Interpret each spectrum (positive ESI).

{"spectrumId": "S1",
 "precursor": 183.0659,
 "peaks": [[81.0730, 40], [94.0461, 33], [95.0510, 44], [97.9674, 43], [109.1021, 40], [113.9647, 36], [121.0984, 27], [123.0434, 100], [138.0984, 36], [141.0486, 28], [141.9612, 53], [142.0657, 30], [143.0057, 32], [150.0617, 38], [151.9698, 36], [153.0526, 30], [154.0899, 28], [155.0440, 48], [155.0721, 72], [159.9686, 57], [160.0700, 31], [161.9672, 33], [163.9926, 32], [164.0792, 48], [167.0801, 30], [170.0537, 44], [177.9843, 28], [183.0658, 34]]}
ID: Composition C9H11O4+; not identified further. Some main peaks are unassigned, so the spectrum may be mixed. Elutes at 167 s.

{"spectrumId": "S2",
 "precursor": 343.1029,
 "peaks": [[97.0258, 8], [99.0405, 7], [145.0506, 9, "C6H9O4+"], [151.0394, 8, "C8H7O3+"], [159.0613, 8], [163.0819, 8], [171.1178, 8], [178.0872, 8], [181.0508, 100, "C9H9O4+"], [181.0846, 7], [182.0517, 13], [183.0268, 7], [195.1125, 9], [223.0564, 8], [229.0767, 8], [233.0950, 9], [237.0316, 8], [260.0795, 9], [272.9183, 9], [297.1681, 9], [300.2021, 8], [303.1408, 9], [308.0971, 10], [313.1077, 10], [317.0957, 9], [321.0768, 11], [324.1587, 8], [341.2700, 8]]}
ID: Best ion formula, uncertain: C15H19O9+. The call may need more than this one scan. (p = 0.61). Elutes at 177 s.
Ranked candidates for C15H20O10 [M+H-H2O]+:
- COc1cc(C(=O)OCC2OC(O)C(O)C(O)C2O)cc(OC)c1O (0.25)
- Benzoic acid + 1O, 2MeO, O-Hex, COc1cc(C(=O)OC2OC(CO)C(O)C(O)C2O)cc(OC)c1O (0.04)
- none of these (0.71)

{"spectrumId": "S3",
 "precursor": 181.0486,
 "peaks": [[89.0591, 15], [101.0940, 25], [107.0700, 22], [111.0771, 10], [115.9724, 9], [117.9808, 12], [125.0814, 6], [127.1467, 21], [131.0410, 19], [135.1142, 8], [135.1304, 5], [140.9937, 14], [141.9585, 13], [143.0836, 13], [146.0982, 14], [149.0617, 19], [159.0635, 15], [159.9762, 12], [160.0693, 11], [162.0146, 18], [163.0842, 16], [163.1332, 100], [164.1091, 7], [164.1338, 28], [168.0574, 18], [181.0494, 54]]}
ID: Small ions: 107.0700 C4H11O3+. No confident formula. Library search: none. Elutes at 180 s.

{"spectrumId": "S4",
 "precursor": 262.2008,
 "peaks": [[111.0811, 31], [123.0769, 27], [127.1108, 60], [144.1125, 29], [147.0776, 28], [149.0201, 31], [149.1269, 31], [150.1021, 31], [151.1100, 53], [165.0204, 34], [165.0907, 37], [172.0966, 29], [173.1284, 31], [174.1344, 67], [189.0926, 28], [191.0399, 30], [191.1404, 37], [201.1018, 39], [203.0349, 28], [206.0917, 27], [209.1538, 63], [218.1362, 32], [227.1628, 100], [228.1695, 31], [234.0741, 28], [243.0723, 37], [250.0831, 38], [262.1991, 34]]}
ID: Best ion formula, uncertain: C13H28NO4+. The call may need more than this one scan. Some main peaks are unassigned, so the spectrum may be mixed. Elutes at 181 s.

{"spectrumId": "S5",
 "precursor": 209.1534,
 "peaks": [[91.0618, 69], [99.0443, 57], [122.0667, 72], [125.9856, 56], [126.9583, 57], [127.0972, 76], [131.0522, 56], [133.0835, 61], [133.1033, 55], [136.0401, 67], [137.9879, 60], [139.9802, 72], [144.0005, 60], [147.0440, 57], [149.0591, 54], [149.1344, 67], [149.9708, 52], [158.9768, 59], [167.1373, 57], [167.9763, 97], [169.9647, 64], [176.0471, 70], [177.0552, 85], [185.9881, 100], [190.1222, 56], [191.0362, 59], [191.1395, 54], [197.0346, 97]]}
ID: Best ion formula, uncertain: C13H21O2+. The call may need more than this one scan. Some main peaks are unassigned, so the spectrum may be mixed. Elutes at 186 s.

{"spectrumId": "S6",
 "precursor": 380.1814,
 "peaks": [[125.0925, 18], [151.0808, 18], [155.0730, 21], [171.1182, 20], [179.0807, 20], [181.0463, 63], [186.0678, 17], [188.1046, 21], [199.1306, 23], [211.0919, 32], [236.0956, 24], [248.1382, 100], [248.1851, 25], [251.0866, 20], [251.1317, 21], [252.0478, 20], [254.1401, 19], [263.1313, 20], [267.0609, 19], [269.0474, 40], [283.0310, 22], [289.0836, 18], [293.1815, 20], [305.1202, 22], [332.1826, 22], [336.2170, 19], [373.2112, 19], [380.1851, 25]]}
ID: Losses from the precursor: C5H8O4 to 248.1382. Small ions: 171.1182 C13H15+. No confident formula. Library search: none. Elutes at 192 s.

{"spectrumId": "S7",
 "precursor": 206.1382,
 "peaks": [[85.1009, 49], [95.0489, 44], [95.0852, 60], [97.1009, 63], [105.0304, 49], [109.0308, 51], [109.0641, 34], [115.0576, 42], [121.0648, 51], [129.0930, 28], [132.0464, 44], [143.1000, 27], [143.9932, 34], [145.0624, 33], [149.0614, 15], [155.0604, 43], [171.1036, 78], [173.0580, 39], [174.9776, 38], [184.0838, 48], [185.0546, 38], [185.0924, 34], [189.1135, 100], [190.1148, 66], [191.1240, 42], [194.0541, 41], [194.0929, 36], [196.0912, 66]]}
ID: Best ion formula, uncertain: C9H20NO4+. Some main peaks are unassigned, so the spectrum may be mixed. Elutes at 193 s.

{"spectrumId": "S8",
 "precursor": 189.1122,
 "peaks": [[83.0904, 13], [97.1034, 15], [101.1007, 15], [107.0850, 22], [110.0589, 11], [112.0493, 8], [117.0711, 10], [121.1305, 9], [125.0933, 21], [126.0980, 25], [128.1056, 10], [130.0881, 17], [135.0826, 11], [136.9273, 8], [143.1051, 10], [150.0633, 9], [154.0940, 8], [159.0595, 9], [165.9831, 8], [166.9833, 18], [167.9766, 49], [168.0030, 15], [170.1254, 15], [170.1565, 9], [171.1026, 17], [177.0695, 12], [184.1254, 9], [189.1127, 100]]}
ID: Best ion formula, uncertain: C9H17O4+. Some main peaks are unassigned, so the spectrum may be mixed. Elutes at 193 s.

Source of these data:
Species: Homo sapiens
Instrument: maXis
Preparation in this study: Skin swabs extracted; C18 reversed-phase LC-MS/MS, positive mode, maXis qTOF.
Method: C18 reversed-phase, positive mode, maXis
Material: skin swab
Dataset: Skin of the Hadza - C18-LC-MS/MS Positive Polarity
